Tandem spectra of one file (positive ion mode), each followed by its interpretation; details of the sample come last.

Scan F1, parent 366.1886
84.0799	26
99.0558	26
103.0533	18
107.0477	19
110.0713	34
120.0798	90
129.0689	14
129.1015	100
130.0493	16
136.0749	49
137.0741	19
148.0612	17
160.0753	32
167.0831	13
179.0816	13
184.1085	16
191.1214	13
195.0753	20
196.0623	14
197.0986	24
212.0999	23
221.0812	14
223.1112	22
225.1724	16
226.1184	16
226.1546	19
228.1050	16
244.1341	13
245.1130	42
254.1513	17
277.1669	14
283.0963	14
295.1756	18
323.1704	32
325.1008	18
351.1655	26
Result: Small ions: 99.0558 C4H7N2O+, 84.0799 C5H10N+. Commonly read as 84.0799 (lysine or pipecolate immonium), though other structures fit. It comes off at 122 s.

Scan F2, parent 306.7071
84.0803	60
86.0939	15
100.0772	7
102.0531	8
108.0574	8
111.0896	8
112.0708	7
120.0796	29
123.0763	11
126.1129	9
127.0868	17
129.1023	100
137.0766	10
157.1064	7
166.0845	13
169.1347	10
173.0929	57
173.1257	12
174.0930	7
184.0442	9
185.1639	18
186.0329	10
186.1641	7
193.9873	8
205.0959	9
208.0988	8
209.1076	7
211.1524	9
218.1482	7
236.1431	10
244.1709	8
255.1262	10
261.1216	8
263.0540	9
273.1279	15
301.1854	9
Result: Small ions: 102.0531 C4H8NO2+, 100.0772 C5H10NO+, 84.0803 C5H10N+. Commonly read as 84.0803 (lysine or pipecolate immonium), though other structures fit. It comes off at 123 s.

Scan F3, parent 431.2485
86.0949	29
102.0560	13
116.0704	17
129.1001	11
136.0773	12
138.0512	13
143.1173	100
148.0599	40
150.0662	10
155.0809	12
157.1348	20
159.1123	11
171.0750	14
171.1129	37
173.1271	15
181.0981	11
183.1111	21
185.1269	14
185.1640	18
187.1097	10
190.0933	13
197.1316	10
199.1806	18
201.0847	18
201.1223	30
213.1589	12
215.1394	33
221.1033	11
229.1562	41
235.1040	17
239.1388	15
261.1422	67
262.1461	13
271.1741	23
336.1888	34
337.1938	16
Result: Small ions: 157.1348 C8H17N2O+, 116.0704 C5H10NO2+, 102.0560 C4H8NO2+, 86.0949 C5H12N+. Commonly read as 86.0949 (leucine or isoleucine immonium), though other structures fit. It comes off at 136 s.

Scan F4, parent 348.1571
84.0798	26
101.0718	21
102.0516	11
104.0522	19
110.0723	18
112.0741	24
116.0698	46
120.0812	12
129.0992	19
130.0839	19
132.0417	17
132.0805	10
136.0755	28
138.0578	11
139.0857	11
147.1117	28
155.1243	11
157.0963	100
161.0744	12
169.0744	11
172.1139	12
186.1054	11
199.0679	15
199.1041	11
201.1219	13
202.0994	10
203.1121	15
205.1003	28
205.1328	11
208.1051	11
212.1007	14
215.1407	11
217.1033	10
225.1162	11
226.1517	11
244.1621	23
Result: Neutral losses: C6H10O4 to 202.0994, C6H10O5 to 186.1054. Small ions: 116.0698 C5H10NO2+, 101.0718 C4H9N2O+, 84.0798 C5H10N+. Commonly read as 84.0798 (lysine or pipecolate immonium), though other structures fit. It comes off at 146 s.

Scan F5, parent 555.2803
86.0969	9 (C5H12N+)
102.0545	10 (C4H8NO2+)
116.0707	10 (C5H10NO2+)
120.0825	25 (C8H10N+)
129.1038	8 (C6H13N2O+)
136.0762	28 (C8H10NO+)
147.0778	23 (C5H11N2O3+)
148.0601	10
167.0814	13 (C8H11N2O2+)
169.1352	61 (C9H17N2O+)
170.1389	8
181.0984	10 (C9H13N2O2+)
183.1146	9
183.1512	15
184.1098	13
185.1649	11 (C10H21N2O+)
187.1077	8 (C8H15N2O3+)
196.0652	8
197.1297	41 (C10H17N2O2+)
201.1250	22
209.1383	9
211.1454	16
212.1053	47
213.0928	14
217.1201	10
227.1039	9
229.1196	8
230.1148	14
244.1312	58
244.1607	7
245.1148	100
246.1172	9
247.1304	17
283.1462	15
327.1684	23
344.1837	53
Result: C24H39N6O9+; most likely C24H38N6O9 as [M+H]+. No structure assigned. It comes off at 182 s.

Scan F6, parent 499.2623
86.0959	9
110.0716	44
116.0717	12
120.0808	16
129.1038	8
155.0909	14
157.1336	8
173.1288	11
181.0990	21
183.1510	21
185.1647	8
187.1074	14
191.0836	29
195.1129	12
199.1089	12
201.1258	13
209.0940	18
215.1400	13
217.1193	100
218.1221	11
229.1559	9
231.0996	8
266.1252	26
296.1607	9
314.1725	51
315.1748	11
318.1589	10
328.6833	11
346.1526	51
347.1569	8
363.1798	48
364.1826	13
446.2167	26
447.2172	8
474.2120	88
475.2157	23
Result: Small ions: 129.1038 C6H13N2O+, 116.0717 C5H10NO2+, 86.0959 C5H12N+. It comes off at 186 s.

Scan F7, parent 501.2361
86.0954	4 (C5H12N+)
110.0707	7 (C5H8N3+)
116.0703	8 (C5H10NO2+)
120.0804	10 (C8H10N+)
129.1021	21 (C6H13N2O+)
132.0807	78 (C9H10N+)
133.0838	7
159.0908	4
185.1648	5 (C10H21N2O+)
186.1246	8
187.1078	6
191.0830	5
199.1433	4
201.1393	100 (C13H17N2+)
202.1431	13
214.1195	8
215.1390	7
217.1195	18
222.1252	8
229.1347	32 (C14H17N2O+)
230.1381	7
240.1343	13
257.1221	31
258.1264	5
263.1400	8
266.1226	5 (C10H20NO7+)
314.1723	7
346.1523	9 (C21H20N3O2+)
363.1794	6
369.1934	9
387.2038	15
388.2073	4
404.1819	7
474.2114	11
475.2128	4
501.2351	5 (precursor)
Result: Ion formula probably C23H34N4NaO7+. This ion alone may not settle the call. It comes off at 196 s.

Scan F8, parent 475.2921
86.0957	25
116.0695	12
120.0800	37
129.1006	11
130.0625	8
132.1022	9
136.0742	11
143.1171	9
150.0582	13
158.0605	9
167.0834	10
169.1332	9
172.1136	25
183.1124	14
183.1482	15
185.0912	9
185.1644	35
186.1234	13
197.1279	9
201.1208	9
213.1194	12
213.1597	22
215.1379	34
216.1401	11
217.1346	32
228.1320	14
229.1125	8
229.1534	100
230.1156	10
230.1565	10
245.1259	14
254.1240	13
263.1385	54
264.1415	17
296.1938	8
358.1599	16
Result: Small ions: 116.0695 C5H10NO2+, 86.0957 C5H12N+. Commonly read as 86.0957 (leucine or isoleucine immonium), though other structures fit. It comes off at 218 s.

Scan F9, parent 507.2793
86.0968	36 (C5H12N+)
110.0712	5 (C5H8N3+)
112.1118	5 (C7H14N+)
116.0704	10 (C5H10NO2+)
120.0806	36 (C8H10N+)
129.1013	7 (C6H13N2O+)
138.0890	4
141.1003	6 (C7H13N2O+)
143.1178	6 (C7H15N2O+)
156.0723	5
159.0957	5
166.0870	21 (C9H12NO2+)
167.0848	4 (C13H11+)
169.1330	5 (C9H17N2O+)
171.1120	6 (C8H15N2O2+)
175.0868	5 (C10H11N2O+)
183.1127	19 (C9H15N2O2+)
183.1485	8 (C10H19N2O+)
187.1129	4 (C13H15O+)
201.1233	100 (C9H17N2O3+)
202.1262	13
217.1322	17 (C13H17N2O+)
229.1186	50 (C10H17N2O4+)
229.1522	13 (C11H21N2O3+)
230.1213	12
233.1612	5 (C9H21N4O3+)
235.1090	7
262.1218	6 (C18H16NO+)
263.1374	25
264.1411	9
279.1704	22 (C15H23N2O3+)
292.2015	8 (C16H26N3O2+)
296.1934	5
325.1472	4 (C14H21N4O5+)
342.2016	8 (C16H28N3O5+)
410.2013	4
Result: Tentatively CC(C)CC(NC(=O)C(NC(=O)C(N)CCC(=O)O)C(C)C)C(=O)NC(Cc1ccccc1)C(=O)O or a related isomer (C25H38N4O7, [M+H]+). It comes off at 238 s.

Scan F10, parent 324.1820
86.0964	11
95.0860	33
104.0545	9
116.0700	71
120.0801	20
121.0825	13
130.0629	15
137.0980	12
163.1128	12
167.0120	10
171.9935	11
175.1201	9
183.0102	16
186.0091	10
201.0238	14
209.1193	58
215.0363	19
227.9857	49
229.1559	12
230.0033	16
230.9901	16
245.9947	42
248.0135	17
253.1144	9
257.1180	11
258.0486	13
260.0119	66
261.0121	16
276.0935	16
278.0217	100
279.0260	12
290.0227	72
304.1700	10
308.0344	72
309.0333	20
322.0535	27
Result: Small ions: 116.0700 C5H10NO2+, 95.0860 C7H11+, 86.0964 C5H12N+. It comes off at 241 s.

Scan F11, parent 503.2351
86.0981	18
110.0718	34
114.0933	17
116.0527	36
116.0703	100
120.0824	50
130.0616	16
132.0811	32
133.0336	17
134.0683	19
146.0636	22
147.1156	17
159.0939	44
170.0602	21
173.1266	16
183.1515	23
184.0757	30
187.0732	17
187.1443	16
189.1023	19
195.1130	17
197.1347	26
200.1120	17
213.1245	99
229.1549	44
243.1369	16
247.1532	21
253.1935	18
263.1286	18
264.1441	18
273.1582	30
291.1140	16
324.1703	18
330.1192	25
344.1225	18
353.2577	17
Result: Small ions: 116.0703 C5H10NO2+, 86.0981 C5H12N+. It comes off at 242 s.

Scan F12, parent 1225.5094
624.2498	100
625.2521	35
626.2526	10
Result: Composition C58H78N10NaO14S2+; not identified further. This ion alone may not settle the call. Some main peaks are unassigned, so the spectrum may be mixed. It comes off at 243 s.

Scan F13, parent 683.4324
86.0966	6 (C5H12N+)
120.0795	7 (C8H10N+)
132.1032	4 (C6H14NO2+)
169.1344	8 (C9H17N2O+)
183.1488	6 (C10H19N2O+)
185.0924	18 (C8H13N2O3+)
197.1292	9 (C10H17N2O2+)
199.1805	15 (C11H23N2O+)
201.1218	11
211.1402	6 (C6H19N4O4+)
213.0873	100
214.0892	16
227.1749	9 (C12H23N2O2+)
229.1191	13
229.1525	9 (C11H21N2O3+)
230.1125	6 (C9H16N3O4+)
243.1348	5
245.1832	16 (C12H25N2O3+)
263.1419	4 (C19H19O+)
285.0853	6
298.1760	8 (C14H24N3O4+)
318.1814	4
326.1707	63
327.1732	12
342.2019	6
360.1996	5
393.2418	5
433.2097	5
439.2538	14
457.2651	64
458.2675	25
524.3434	5
552.3347	6 (C27H46N5O7+)
614.3168	4
681.2822	5
683.4277	6 (precursor)
Result: Ion formula probably C33H59N6O9+. It comes off at 251 s.
Ranked candidates for C33H58N6O9 [M+H]+: CCC(C)C(NC(=O)C(NC(=O)C1CCCN1C(=O)C(N)CC(=O)O)C(C)CC)C(=O)NC(CC(C)C)C(=O)NC(CC(C)C)C(=O)O (in silico) 0.11; other 0.89

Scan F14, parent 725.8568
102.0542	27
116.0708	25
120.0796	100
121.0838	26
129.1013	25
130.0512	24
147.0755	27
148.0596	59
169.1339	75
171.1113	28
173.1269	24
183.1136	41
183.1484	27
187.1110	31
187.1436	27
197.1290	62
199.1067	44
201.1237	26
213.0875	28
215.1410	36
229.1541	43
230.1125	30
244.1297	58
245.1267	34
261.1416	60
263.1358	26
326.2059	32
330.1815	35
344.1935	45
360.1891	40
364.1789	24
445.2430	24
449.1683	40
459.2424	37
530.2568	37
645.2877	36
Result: Small ions: 116.0708 C5H10NO2+, 102.0542 C4H8NO2+. It comes off at 253 s.

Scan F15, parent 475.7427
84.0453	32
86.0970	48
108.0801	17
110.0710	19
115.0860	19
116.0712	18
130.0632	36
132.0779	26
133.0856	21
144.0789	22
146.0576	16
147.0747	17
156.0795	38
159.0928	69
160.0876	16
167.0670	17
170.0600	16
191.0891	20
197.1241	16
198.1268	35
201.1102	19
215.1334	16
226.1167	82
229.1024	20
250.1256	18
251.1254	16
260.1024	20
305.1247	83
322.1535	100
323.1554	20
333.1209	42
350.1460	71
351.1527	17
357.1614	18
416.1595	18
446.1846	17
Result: Small ions: 147.0747 C5H11N2O3+, 116.0712 C5H10NO2+, 115.0860 C5H11N2O+, 86.0970 C5H12N+, 84.0453 C4H6NO+. Commonly read as 86.0970 (leucine or isoleucine immonium), 84.0453 (glutamate or glutamine fragment), though other structures fit. It comes off at 265 s.

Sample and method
Source given for the study: environmental samples
Acquired on: maXis
Preparation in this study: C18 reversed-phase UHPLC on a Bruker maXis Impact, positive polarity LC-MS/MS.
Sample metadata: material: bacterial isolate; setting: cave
Title: Cave Bacteria Metabolic Profiling
Repository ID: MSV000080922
